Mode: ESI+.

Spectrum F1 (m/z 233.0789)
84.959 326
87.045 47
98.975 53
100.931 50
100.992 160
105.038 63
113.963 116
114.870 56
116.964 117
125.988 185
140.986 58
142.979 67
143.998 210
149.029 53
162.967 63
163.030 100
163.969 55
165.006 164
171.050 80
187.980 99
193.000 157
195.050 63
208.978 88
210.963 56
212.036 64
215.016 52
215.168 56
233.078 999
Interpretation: Ion formula C11H14NaO4+; adduct and structure open. This ion alone may not settle the call. Much of the strong signal is not assigned to this ion. RT 1.7 min.

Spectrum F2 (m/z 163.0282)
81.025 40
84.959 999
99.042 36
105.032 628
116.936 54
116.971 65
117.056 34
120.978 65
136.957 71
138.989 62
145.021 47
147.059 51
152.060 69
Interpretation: Likely inorganic or metal-containing ion. RT 1.8 min.

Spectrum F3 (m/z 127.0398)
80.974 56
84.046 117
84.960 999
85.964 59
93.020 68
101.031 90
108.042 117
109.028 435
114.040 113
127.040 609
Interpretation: Losses from the precursor: H2O to 109.028. Ion formula probably C6H7O3+. A better scan would help confirm this. Much of the strong signal is not assigned to this ion. RT 1.5 min.

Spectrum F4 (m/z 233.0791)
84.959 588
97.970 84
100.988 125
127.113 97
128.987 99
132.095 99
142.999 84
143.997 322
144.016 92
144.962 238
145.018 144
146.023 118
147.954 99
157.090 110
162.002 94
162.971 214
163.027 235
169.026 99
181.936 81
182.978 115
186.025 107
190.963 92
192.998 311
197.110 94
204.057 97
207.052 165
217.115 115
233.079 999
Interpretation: Ion formula C11H14NaO4+; adduct and structure open. This ion alone may not settle the call. Much of the strong signal is not assigned to this ion. RT 1.7 min.

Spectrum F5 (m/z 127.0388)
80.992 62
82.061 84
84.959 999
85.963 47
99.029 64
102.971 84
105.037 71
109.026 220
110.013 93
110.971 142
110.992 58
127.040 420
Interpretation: Ion formula probably C6H7O3+. Much of the strong signal is not assigned to this ion. RT 1.5 min.

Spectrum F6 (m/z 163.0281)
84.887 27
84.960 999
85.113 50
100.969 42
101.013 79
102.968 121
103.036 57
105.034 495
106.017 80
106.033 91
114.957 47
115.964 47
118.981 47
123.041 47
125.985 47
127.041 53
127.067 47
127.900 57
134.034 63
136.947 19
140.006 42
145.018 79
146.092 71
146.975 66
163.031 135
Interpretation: Likely inorganic or metal-containing ion. RT 1.5 min.

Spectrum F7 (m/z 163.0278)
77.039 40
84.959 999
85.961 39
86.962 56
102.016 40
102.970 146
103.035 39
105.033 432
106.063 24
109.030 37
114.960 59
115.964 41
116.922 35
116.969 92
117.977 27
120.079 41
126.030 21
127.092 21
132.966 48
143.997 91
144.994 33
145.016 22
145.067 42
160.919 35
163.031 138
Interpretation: Likely inorganic or metal-containing ion. RT 1.6 min.

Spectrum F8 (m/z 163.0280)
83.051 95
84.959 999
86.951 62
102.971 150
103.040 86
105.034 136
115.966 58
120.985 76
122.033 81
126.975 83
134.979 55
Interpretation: Likely inorganic or metal-containing ion. RT 1.4 min.

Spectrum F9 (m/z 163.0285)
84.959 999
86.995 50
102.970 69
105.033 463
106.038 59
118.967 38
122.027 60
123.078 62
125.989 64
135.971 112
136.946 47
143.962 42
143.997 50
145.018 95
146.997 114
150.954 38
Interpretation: Likely inorganic or metal-containing ion. RT 1.6 min.

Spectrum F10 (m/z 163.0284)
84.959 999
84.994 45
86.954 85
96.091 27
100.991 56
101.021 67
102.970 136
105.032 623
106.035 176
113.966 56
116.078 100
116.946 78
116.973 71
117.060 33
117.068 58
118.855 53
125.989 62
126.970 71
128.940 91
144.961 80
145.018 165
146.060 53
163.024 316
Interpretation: Likely inorganic or metal-containing ion. RT 1.6 min.

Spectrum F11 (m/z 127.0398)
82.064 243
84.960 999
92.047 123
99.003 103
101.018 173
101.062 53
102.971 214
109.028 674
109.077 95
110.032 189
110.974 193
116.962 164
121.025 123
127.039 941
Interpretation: Ion formula probably C6H7O3+. Much of the strong signal is not assigned to this ion. RT 1.5 min.

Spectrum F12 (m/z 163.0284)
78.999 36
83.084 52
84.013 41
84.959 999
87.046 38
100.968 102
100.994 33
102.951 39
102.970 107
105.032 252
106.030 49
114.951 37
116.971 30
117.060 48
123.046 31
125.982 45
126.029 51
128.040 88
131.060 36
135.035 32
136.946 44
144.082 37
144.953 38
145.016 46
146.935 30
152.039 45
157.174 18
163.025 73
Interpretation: Likely inorganic or metal-containing ion. RT 1.5 min.

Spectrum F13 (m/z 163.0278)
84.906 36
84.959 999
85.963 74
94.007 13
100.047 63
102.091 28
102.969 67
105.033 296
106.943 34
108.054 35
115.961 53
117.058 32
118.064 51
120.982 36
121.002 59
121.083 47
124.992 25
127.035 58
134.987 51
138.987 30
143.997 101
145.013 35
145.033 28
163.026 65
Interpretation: Likely inorganic or metal-containing ion. RT 1.7 min.

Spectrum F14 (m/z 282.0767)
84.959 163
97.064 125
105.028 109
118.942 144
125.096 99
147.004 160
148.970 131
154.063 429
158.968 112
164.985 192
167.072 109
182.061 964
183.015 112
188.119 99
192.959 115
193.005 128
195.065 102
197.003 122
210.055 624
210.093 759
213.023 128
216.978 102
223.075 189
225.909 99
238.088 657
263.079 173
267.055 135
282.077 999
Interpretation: Ion formula probably C16H12NO4+. A better scan would help confirm this. RT 1.5 min.

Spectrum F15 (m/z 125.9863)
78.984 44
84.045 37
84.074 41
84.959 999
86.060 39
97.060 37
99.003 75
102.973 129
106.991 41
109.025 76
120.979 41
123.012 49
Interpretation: Likely inorganic or metal-containing ion. A better scan would help confirm this. RT 1.5 min.

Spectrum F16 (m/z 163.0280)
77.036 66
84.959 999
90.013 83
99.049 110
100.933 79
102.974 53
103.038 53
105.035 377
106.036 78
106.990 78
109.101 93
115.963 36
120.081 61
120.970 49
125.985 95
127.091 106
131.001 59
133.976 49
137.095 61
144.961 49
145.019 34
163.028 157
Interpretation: Likely inorganic or metal-containing ion. RT 1.7 min.

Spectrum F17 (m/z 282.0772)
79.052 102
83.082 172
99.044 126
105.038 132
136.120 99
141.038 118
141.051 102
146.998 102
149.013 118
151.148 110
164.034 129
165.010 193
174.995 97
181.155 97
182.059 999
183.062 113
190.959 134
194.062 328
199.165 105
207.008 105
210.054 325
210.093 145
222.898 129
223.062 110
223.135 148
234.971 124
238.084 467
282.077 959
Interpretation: Ion formula probably C16H12NO4+. A better scan would help confirm this. RT 1.6 min.

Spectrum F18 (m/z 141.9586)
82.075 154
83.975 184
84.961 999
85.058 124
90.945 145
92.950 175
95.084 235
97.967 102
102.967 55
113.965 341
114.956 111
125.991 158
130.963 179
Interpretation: Losses from the precursor: CO to 113.965. Ion formula probably C4NO3S+. This ion alone may not settle the call. Much of the strong signal is not assigned to this ion. RT 1.7 min.

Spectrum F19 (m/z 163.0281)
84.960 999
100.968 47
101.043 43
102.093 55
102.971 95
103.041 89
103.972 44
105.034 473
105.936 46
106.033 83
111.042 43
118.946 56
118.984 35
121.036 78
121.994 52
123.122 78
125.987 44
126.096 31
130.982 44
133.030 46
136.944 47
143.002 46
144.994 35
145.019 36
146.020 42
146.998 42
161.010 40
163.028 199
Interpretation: Likely inorganic or metal-containing ion. RT 1.6 min.

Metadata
Acquired on: maXis
Run type: pooled QC
Study: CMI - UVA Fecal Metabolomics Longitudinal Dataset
Tags: CMI, GNPS, Fecal, Metabolomics
Accession: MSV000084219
